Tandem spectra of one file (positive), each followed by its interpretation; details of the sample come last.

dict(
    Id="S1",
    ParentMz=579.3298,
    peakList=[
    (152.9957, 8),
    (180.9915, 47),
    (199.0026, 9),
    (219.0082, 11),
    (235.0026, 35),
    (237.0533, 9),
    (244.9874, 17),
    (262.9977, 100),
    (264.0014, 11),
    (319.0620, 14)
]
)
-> Best ion formula, uncertain: C28H52O10P+. This ion alone may not settle the call. Retention time: 8.2 min.

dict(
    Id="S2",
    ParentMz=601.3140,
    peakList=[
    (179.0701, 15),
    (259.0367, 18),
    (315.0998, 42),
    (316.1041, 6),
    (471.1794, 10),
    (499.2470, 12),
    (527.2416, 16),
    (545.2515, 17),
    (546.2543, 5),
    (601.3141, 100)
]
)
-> Likely formula C28H51O10P ([M+Na]+, ion C28H51NaO10P+). A better scan would help confirm this. Retention time: 8.2 min.
Assigned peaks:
  601.3141: precursor
  545.2515: C24H43NaO10P+
  527.2416: C24H41NaO9P+
  471.1794: C20H33NaO9P+

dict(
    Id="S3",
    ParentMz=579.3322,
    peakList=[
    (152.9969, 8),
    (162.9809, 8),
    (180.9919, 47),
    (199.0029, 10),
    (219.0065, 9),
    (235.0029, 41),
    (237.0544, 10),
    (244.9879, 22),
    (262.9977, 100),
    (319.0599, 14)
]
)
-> Best ion formula, uncertain: C28H52O10P+. This ion alone may not settle the call. Retention time: 8.2 min.

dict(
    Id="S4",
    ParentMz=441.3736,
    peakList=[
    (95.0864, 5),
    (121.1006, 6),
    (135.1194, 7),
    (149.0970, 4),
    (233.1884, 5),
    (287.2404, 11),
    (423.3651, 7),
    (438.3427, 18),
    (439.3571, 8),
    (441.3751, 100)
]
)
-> Best ion formula, uncertain: C30H49O2+. Retention time: 8.9 min.
Assigned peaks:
  441.3751: precursor
  423.3651: C30H47O+
  287.2404: C20H31O+
  233.1884: C16H25O+
  149.0970: C10H13O+
  121.1006: C9H13+
  95.0864: C7H11+
Chance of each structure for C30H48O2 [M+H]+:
  0.16 Soyaspongenol C, CC1(C)C=CC2(C)CCC3(C)C(=CCC4C5(C)CCC(O)C(C)(CO)C5CCC43C)C2C1
  0.07 C=C(C)C1CCC2(C)C(=O)CC3(C)C(CCC4C5(C)CCC(O)C(C)(C)C5CCC43C)C12
  0.03 C=C(C)C(O)CCC(=C)C1CCC2(C)C1CCC1C3(C)CCC(=O)C(C)(C)C3CCC12C
  0.74 none of these

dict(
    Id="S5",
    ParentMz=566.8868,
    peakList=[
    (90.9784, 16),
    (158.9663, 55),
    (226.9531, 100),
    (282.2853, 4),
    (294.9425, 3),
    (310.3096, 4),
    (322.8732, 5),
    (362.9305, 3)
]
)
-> Reads as inorganic or metal-containing ion. Retention time: 10.0 min.

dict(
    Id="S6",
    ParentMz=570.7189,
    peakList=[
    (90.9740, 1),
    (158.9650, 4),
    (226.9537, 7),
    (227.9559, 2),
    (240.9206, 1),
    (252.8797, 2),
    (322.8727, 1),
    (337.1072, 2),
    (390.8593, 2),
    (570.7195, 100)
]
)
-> Reads as inorganic or metal-containing ion. Retention time: 10.0 min.

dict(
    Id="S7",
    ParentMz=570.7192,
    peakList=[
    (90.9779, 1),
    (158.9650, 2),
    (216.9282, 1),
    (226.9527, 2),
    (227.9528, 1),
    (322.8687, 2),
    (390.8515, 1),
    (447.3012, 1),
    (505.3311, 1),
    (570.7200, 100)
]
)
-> Reads as inorganic or metal-containing ion. A better scan would help confirm this. Retention time: 10.0 min.

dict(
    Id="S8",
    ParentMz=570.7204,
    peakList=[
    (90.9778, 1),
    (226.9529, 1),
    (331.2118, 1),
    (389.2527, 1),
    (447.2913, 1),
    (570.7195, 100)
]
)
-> Reads as inorganic or metal-containing ion. A better scan would help confirm this. Retention time: 10.1 min.

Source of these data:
Organism or sample type: Homo sapiens
Mass spectrometer: impact
Material: Stool
Method: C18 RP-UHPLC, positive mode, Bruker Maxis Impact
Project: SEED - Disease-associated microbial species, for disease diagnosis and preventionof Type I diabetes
